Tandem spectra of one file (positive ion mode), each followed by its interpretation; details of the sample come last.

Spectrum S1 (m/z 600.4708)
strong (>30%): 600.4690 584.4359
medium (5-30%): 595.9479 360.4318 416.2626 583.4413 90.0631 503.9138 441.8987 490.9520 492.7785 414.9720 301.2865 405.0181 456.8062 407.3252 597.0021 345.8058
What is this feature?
Losses from the precursor: NH3 to 583.4413. The ion is C30H66NO10+. This scan alone may not settle the call. tR 8.4 min.

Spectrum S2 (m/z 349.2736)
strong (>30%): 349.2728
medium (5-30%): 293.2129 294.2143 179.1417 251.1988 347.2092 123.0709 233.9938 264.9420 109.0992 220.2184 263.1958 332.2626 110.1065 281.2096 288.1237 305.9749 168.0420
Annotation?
Losses from the precursor: C5H8 to 281.2096. Best ion formula, uncertain: C22H37O3+. This scan alone may not settle the call. tR 8.3 min.

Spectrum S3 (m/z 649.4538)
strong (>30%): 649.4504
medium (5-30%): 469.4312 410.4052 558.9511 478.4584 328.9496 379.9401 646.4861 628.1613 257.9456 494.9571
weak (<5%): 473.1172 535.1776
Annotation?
Best ion formula, uncertain: C32H66NaO11+. This ion alone may not settle the call. tR 8.4 min.

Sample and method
Species: Citrus sinensis
MS platform: maXis 4G
Study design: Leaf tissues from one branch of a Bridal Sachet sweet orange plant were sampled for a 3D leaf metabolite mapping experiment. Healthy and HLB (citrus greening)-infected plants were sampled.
Sample: extract: ethanol (100%); material: leaf
Data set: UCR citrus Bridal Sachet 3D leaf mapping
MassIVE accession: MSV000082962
